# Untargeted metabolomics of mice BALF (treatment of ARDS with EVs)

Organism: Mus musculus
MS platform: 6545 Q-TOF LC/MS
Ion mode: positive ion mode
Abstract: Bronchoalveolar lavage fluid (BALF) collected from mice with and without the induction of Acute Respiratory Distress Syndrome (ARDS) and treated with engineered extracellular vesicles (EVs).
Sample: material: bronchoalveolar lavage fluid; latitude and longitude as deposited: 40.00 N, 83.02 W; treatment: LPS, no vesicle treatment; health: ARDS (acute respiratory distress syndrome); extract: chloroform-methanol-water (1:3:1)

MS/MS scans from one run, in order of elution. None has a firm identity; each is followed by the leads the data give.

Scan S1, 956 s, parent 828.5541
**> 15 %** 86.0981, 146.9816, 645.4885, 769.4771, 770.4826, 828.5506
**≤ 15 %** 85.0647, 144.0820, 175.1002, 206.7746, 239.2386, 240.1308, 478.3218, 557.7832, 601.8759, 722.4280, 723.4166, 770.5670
Likely formula C46H80NO8P ([M+Na]+, ion C46H80NNaO8P+).
Annotated peaks: 85.0647: C5H9O+; 144.0820: C10H10N+; 146.9816: C2H5NaO4P+; 239.2386: C16H31O+; 769.4771: C43H71NaO8P+ loss of C3H9N; 828.5506: precursor

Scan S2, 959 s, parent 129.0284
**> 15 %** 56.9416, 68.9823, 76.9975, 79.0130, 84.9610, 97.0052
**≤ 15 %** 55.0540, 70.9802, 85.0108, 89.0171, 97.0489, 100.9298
Reads as inorganic or metal-containing ion. A better scan would help confirm this.

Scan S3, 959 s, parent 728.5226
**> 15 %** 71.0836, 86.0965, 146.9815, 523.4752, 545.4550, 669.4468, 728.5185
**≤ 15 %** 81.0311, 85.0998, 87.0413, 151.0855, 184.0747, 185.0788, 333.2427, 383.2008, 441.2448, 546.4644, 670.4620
Likely formula C38H76NO8P ([M+Na]+, ion C38H76NNaO8P+). Class: Glycerophospholipids.
Annotated peaks: 81.0311: C3H6NaO+; 86.0965: C5H12N+; 146.9815: C2H5NaO4P+; 185.0788: C7H14NaO4+; 523.4752: C33H63O4+; 669.4468: C35H67NaO8P+ loss of C3H9N; 728.5185: precursor

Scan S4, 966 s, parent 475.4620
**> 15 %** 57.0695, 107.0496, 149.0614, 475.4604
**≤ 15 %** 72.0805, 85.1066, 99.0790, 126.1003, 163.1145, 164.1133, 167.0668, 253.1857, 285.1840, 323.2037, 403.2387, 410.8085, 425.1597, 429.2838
Best ion formula, uncertain: C29H60N2NaO+. This ion alone may not settle the call.

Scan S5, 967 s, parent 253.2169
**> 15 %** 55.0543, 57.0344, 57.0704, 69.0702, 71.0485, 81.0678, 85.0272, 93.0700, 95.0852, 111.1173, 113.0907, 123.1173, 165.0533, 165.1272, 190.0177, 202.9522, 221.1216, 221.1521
Best ion formula, uncertain: C16H29O2+.
Annotated peaks: 55.0543: C4H7+ loss of C12H22O2; 57.0344: C3H5O+ loss of C13H24O; 57.0704: C4H9+ loss of C12H20O2; 69.0702: C5H9+ loss of C11H20O2; 71.0485: C4H7O+ loss of C12H22O; 85.0272: C4H5O2+ loss of C12H24; 93.0700: C7H9+ loss of C9H20O2; 95.0852: C7H11+ loss of C9H18O2; 111.1173: C8H15+ loss of C8H14O2; 123.1173: C9H15+ loss of C7H14O2; 165.1272: C11H17O+ loss of C5H12O

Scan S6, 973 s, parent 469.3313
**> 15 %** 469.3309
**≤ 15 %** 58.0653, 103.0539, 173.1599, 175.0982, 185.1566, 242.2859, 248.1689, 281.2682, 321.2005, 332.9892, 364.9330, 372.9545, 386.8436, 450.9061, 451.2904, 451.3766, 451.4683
No confident match or formula.

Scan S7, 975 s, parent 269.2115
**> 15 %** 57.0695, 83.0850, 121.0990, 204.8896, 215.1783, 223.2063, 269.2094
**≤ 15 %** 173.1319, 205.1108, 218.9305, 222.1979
Best ion formula, uncertain: C16H29O3+.
Annotated peaks: 57.0695: C4H9+; 83.0850: C6H11+ loss of C10H18O3; 173.1319: C13H17+ loss of C3H12O3; 215.1783: C16H23+ loss of 3 H2O; 223.2063: C15H27O+ loss of CH2O2; 269.2094: precursor
Structure candidates for C16H28O3 [M+H]+, most likely first: CC(C)(C)C(=O)C(C(=O)C(C)(C)C)C(=O)C(C)(C)C (0.11); 2-(7-methyloctanoyl)cyclohexane-1-carboxylic acid, CC(C)CCCCCC(=O)C1CCCCC1C(=O)O (0.03); not listed (0.86)

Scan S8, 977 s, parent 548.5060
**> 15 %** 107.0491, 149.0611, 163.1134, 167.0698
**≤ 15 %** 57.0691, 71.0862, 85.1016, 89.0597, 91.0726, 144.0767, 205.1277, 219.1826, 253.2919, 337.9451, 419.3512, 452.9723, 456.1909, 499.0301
Tentatively Irganox 1076, CCCCCCCCCCCCCCCCCCOC(=O)CCc1cc(C(C)(C)C)c(O)c(C(C)(C)C)c1 or a related isomer (C35H62O3, [M+NH4]+).
Annotated peaks: 57.0691: C4H9+; 107.0491: C7H7O+; 149.0611: C9H9O2+; 167.0698: C9H11O3+; 419.3512: C27H47O3+ loss of C8H19N
Structure candidates for C35H62O3 [M+NH4]+, most likely first: Irganox 1076, CCCCCCCCCCCCCCCCCCOC(=O)CCc1cc(C(C)(C)C)c(O)c(C(C)(C)C)c1 (0.67); not listed (0.33)

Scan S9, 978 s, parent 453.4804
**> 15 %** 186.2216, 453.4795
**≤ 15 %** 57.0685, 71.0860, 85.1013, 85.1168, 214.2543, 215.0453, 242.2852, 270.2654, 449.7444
Tentatively 1-dodecyl-3-hexadecylurea, CCCCCCCCCCCCCCCCNC(=O)NCCCCCCCCCCCC or a related isomer (C29H60N2O, [M+H]+). Class: Organic carbonic acids and derivatives.
Annotated peaks: 71.0860: C5H11+; 85.1013: C6H13+; 186.2216: C12H28N+; 214.2543: C14H32N+; 242.2852: C16H36N+; 453.4795: precursor
Structure candidates for C29H60N2O [M+H]+, most likely first: 1-dodecyl-3-hexadecylurea, CCCCCCCCCCCCCCCCNC(=O)NCCCCCCCCCCCC (0.42); not listed (0.58)

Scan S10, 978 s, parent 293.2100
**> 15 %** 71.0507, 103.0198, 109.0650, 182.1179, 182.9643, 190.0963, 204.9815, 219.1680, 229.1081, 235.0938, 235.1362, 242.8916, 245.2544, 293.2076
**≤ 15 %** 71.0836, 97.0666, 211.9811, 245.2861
Best ion formula, uncertain: C16H30NaO3+. This ion alone may not settle the call. Much of the strong signal is not assigned to this ion.

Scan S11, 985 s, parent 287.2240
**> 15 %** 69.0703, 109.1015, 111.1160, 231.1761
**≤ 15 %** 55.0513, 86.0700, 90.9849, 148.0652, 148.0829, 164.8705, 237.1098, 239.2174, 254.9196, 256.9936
Likely 2,2,4-Trimethyl-1,3-pentadienol diisobutyrate, CC(C)C(=O)OCC(C)(C)C(OC(=O)C(C)C)C(C)C (C16H30O4, [M+H]+). Class: Carboxylic acids and derivatives.
Annotated peaks: 69.0703: C5H9+; 109.1015: C8H13+ loss of C8H18O4; 111.1160: C8H15+ loss of C8H16O4
Structure candidates for C16H30O4 [M+H]+, most likely first: 2,2,4-Trimethyl-1,3-pentadienol diisobutyrate, CC(C)C(=O)OCC(C)(C)C(OC(=O)C(C)C)C(C)C (0.88); not listed (0.12)

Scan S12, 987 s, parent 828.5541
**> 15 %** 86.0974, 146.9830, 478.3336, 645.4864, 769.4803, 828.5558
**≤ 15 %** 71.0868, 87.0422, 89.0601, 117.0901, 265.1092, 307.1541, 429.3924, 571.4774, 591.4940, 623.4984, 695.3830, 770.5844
Best ion formula, uncertain: C46H80NNaO8P+.
Annotated peaks: 71.0868: C5H11+; 86.0974: C5H12N+; 117.0901: C6H13O2+; 146.9830: C2H5NaO4P+; 265.1092: C14H17O5+; 429.3924: C26H53O4+; 571.4774: C37H63O4+; 769.4803: C43H71NaO8P+ loss of C3H9N; 828.5558: precursor

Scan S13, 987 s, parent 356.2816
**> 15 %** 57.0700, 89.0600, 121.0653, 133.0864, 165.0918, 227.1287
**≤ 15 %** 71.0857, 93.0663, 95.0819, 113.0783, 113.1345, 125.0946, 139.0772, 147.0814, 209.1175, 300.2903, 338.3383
Likely CC(C)(C)CC(C)(C)c1ccc(OCCOCCOCCO)cc1 (C20H34O4, [M+NH4]+).
Annotated peaks: 57.0700: C4H9+ (*C(C)(C)C); 121.0653: C8H9O+; 147.0814: C10H11O+; 165.0918: C10H13O2+ loss of C10H25NO2; 227.1287: C12H19O4+ (*c1ccc(OCCOCCOCCO)cc1)
Structure candidates for C20H34O4 [M+NH4]+, most likely first: CC(C)(C)CC(C)(C)c1ccc(OCCOCCOCCO)cc1 (0.72); not listed (0.28)

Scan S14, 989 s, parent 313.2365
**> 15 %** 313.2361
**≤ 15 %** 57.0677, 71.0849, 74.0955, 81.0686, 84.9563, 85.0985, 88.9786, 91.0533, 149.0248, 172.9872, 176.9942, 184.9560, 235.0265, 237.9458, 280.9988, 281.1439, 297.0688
Unassigned.

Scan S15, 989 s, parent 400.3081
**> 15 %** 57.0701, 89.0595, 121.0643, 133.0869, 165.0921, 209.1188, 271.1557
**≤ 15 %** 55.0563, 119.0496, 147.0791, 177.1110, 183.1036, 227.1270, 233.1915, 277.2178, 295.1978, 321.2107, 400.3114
Likely Triton X-45(n=4), CC(C)(C)CC(C)(C)c1ccc(OCCOCCOCCOCCO)cc1 (C22H38O5, [M+NH4]+). Class: Benzene and substituted derivatives.
Annotated peaks: 57.0701: C4H9+ (*C(C)(C)C); 121.0643: C8H9O+; 165.0921: C10H13O2+; 209.1188: C12H17O3+ loss of C10H25NO2; 227.1270: C12H19O4+ loss of C10H23NO; 271.1557: C14H23O5+ (*c1ccc(OCCOCCOCCOCCO)cc1)
Structure candidates for C22H38O5 [M+NH4]+, most likely first: Triton X-45(n=4), CC(C)(C)CC(C)(C)c1ccc(OCCOCCOCCOCCO)cc1 (0.79); not listed (0.21)

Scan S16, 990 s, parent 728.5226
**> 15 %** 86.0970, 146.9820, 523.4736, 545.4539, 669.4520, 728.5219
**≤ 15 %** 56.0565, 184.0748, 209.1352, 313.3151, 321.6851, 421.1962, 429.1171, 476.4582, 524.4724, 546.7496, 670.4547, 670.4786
Likely formula C38H76NO8P ([M+Na]+, ion C38H76NNaO8P+).
Annotated peaks: 86.0970: C5H12N+; 146.9820: C2H5NaO4P+; 669.4520: C35H67NaO8P+ loss of C3H9N; 728.5219: precursor

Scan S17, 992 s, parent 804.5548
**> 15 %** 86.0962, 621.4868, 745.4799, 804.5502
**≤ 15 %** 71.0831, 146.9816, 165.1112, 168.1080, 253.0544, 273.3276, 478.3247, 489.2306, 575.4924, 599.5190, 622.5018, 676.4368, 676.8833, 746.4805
Likely the lipid PC 36:4 (C44H80NO8P, [M+Na]+).
Annotated peaks: 86.0962: C5H12N+; 146.9816: C2H5NaO4P+; 165.1112: C7H17O4+; 478.3247: C22H50NNaO6P+; 676.4368: C36H64NNaO7P+ loss of C8H16O; 745.4799: C41H71NaO8P+ loss of C3H9N; 804.5502: precursor

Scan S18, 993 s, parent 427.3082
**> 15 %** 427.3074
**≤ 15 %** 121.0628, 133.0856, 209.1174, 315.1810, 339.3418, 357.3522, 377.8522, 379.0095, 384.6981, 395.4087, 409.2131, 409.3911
Ion formula C24H43O6+; adduct and structure open. This ion alone may not settle the call.

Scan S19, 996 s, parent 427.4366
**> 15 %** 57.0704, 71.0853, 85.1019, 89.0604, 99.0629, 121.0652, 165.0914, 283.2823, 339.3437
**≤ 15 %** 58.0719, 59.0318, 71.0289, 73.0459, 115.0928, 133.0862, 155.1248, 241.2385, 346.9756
No annotation.

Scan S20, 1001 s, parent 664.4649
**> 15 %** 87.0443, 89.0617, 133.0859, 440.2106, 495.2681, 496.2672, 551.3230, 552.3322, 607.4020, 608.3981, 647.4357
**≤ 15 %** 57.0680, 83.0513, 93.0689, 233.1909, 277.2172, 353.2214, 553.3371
Best ion formula, uncertain: C39H62N5O2S+.

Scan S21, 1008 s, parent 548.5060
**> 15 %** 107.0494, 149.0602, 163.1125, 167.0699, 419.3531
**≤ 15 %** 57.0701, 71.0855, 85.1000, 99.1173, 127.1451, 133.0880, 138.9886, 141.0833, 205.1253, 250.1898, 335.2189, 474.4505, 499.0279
[M+NH4]+ of C35H62O3; probably Irganox 1076, CCCCCCCCCCCCCCCCCCOC(=O)CCc1cc(C(C)(C)C)c(O)c(C(C)(C)C)c1 or a near isomer.
Annotated peaks: 57.0701: C4H9+; 85.1000: C6H13+; 99.1173: C7H15+; 107.0494: C7H7O+; 149.0602: C9H9O2+; 163.1125: C11H15O+; 167.0699: C9H11O3+; 419.3531: C27H47O3+ loss of C8H19N
Structure candidates for C35H62O3 [M+NH4]+, most likely first: Irganox 1076, CCCCCCCCCCCCCCCCCCOC(=O)CCc1cc(C(C)(C)C)c(O)c(C(C)(C)C)c1 (0.35); octadecyl 3-(2,3-ditert-butyl-4-hydroxyphenyl)propanoate, CCCCCCCCCCCCCCCCCCOC(=O)CCc1ccc(O)c(C(C)(C)C)c1C(C)(C)C (0.05); not listed (0.60)

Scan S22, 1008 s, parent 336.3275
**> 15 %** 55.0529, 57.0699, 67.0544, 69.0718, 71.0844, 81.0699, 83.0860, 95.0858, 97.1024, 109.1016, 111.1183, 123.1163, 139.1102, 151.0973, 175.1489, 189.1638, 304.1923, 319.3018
Ion formula C22H42NO+; adduct and structure open.
Annotated peaks: 57.0699: C4H9+; 67.0544: C5H7+; 71.0844: C5H11+; 81.0699: C6H9+; 83.0860: C6H11+; 95.0858: C7H11+; 97.1024: C7H13+; 109.1016: C8H13+; 111.1183: C8H15+; 123.1163: C9H15+; 175.1489: C13H19+ loss of C9H23NO; 319.3018: C22H39O+ loss of NH3

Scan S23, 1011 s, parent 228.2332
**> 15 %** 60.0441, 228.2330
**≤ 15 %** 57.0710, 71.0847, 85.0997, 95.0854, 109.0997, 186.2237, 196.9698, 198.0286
Likely formula C14H29NO ([M+H]+, ion C14H30NO+).
Annotated peaks: 57.0710: C4H9+ loss of C10H21NO; 60.0441: C2H6NO+ loss of C12H24; 71.0847: C5H11+ loss of C9H19NO; 95.0854: C7H11+ loss of C7H19NO; 228.2330: precursor
Structure candidates for C14H29NO [M+H]+, most likely first: N-dodecylacetamide, CCCCCCCCCCCCNC(C)=O (0.48); not listed (0.52)

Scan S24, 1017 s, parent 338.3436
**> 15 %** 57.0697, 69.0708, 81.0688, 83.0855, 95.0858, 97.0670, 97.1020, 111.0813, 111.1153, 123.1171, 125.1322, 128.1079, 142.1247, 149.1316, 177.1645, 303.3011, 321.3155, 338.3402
A weak lead: FA 22:1 amide, C22H43NO, [M+H]+.
Annotated peaks: 57.0697: C4H9+; 69.0708: C5H9+; 81.0688: C6H9+; 83.0855: C6H11+; 95.0858: C7H11+; 97.1020: C7H13+; 111.0813: C7H11O+; 123.1171: C9H15+; 125.1322: C9H17+; 128.1079: C7H14NO+; 149.1316: C11H17+ loss of C11H27NO; 177.1645: C13H21+ loss of C9H23NO; 321.3155: C22H41O+ loss of NH3; 338.3402: precursor

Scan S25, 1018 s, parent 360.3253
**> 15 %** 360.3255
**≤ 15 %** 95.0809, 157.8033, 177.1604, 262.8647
Ion formula C22H43NNaO+; adduct and structure open. This ion alone may not settle the call.
